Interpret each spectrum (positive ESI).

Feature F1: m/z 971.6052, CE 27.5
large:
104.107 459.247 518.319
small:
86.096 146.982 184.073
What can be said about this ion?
Fragments with one fitting formula: 104.107 C5H14NO+, 86.096 C5H12N+. Possible markers: 104.107 (choline). Eluted at 6.4 min.

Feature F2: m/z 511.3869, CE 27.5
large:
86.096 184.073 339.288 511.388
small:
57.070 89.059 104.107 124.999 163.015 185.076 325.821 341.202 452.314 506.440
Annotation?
Fragments with one fitting formula: 104.107 C5H14NO+, 89.059 C4H9O2+, 86.096 C5H12N+. Eluted at 6.4 min.

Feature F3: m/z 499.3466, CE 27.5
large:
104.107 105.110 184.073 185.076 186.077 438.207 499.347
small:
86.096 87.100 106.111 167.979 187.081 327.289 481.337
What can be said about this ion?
Losses from the precursor: H2O to 481.337. Fragments with one fitting formula: 104.107 C5H14NO+, 86.096 C5H12N+. Possible markers: 104.107 (choline). Eluted at 6.4 min.

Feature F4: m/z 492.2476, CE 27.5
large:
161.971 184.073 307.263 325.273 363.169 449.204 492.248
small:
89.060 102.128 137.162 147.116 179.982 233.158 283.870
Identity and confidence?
Tentatively the lipid LPE 16:0 (C21H44NO7P, [M+K]+). This ion alone may not settle the call. (p = 0.54). Eluted at 6.4 min.
Assigned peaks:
492.248: precursor
449.204: C19H39KO7P+ (loss of C2H5N)
363.169: C15H33KO5P+ (loss of C6H11NO2)
325.273: C20H37O3+ (loss of CH7KNO4P)
307.263: C20H35O2+ (loss of CH9KNO5P)
179.982: C2H8KNO4P+
161.971: C2H6KNO3P+
102.128: C6H16N+
89.060: C4H9O2+

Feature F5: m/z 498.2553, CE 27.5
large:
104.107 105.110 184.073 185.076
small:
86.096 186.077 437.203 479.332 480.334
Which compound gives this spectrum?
Fragments with one fitting formula: 104.107 C5H14NO+, 86.096 C5H12N+. Possible markers: 104.107 (choline). The spectrum may be mixed. Eluted at 6.4 min.

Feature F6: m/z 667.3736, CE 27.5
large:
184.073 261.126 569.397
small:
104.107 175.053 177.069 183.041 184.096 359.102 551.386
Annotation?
Losses from the precursor: H3PO4 to 569.397. Fragments with one fitting formula: 104.107 C5H14NO+. Eluted at 6.4 min.

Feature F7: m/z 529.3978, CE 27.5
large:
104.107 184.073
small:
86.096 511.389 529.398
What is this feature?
Tentative formulas, best first: C32H53N2O4+, score 0.79. Top candidate: [M+H]+ of C32H52N2O4. Under C32H53N2O4+: fragment formulas: 511.389 C32H51N2O3+, 104.107 C5H14NO+, 86.096 C5H12N+. Eluted at 6.4 min.

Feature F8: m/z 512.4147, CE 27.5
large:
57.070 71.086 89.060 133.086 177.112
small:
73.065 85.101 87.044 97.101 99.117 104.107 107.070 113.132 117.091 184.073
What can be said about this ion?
Tentatively Dodecylheptaglycol, CCCCCCCCCCCCOCCOCCOCCOCCOCCOCCOCCO or a related isomer (C26H54O8, [M+NH4]+). (p = 0.68). Eluted at 6.4 min.
Assigned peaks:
177.112: C8H17O4+
133.086: C6H13O3+
117.091: C6H13O2+
113.132: C8H17+
107.070: C4H11O3+
99.117: C7H15+
89.060: C4H9O2+
87.044: C4H7O2+
85.101: C6H13+
73.065: C4H9O+
71.086: C5H11+
57.070: C4H9+
Chance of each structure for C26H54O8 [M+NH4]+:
0.68 Dodecylheptaglycol, CCCCCCCCCCCCOCCOCCOCCOCCOCCOCCOCCO
0.32 not listed

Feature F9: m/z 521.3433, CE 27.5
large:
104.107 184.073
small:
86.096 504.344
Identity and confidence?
Fragments with one fitting formula: 104.107 C5H14NO+, 86.096 C5H12N+. Possible markers: 104.107 (choline). Eluted at 6.4 min.

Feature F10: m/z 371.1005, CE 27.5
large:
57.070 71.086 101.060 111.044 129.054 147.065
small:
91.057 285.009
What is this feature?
Probably not a sample metabolite as such: magnesium adduct ion, MgC11H23O12+. (p = 0.54) The spectrum may be mixed. Eluted at 6.4 min.

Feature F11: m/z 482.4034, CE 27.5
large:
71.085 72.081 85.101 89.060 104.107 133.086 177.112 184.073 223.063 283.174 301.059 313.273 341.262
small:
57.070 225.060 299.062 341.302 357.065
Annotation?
Tentative composition C25H56NO7+. The call may need more than this one scan. (p = 0.78). Eluted at 6.4 min.
Assigned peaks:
283.174: C12H27O7+ (loss of C13H29N)
85.101: C6H13+
71.085: C5H11+
57.070: C4H9+

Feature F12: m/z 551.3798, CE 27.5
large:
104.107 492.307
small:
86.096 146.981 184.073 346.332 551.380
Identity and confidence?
Losses from the precursor: C3H9N to 492.307. Fragments with one fitting formula: 104.107 C5H14NO+, 86.096 C5H12N+. Possible markers: 104.107 (choline). Eluted at 6.4 min.

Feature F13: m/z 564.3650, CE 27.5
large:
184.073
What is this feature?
Likely the lipid PC 20:1 (C28H54NO8P, [M+H]+). (p = 0.81). Eluted at 6.4 min.

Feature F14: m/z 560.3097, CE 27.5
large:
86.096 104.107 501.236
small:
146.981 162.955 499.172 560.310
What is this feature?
Likely the lipid LPC 18:1 (C26H52NO7P, [M+K]+). (p = 0.89). Eluted at 6.5 min.
Assigned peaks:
560.310: precursor
501.236: C23H43KO7P+ (loss of C3H9N)
162.955: C2H5KO4P+
104.107: C5H14NO+
86.096: C5H12N+

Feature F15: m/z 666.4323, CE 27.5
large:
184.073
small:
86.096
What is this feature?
Tentatively the lipid PC 25:1;O2 (C33H64NO10P, [M+H]+). (p = 0.67). Eluted at 6.5 min.

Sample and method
Mass spectrometer: Thermo Q Exactive Orbitrap
Run type: pooled QC
Method: positive mode
This injection: sample source: Heart; material: Heart; treatment: Control Diet
Title: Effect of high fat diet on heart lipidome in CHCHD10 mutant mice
